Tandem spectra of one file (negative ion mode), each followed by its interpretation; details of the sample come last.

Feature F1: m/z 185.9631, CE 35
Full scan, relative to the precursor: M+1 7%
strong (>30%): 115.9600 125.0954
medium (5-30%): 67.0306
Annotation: Reads as inorganic or metal-containing ion. A better scan would help confirm this. tR 1356 s.

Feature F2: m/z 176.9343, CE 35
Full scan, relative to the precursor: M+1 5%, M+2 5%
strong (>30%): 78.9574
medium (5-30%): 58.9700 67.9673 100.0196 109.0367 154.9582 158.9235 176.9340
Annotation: Reads as inorganic or metal-containing ion. tR 1359 s.

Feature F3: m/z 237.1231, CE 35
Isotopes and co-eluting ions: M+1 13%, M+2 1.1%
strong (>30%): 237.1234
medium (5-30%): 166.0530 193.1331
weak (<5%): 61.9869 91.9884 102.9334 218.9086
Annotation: Tentative composition C12H17N2O3-. A better scan would help confirm this. tR 1363 s.

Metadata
Species: Mus musculus
Instrument: Thermo Q Exactive Orbitrap
Preparation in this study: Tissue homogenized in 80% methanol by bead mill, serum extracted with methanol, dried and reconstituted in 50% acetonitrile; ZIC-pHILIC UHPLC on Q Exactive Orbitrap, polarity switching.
Sample: treatment: 13C-glucose infusion of dam for 3 hours; genotype: Akita diabetic dam; material: maternal serum; health: diabetic pregnancy (hyperglycemic); time: embryonic day 10
Study: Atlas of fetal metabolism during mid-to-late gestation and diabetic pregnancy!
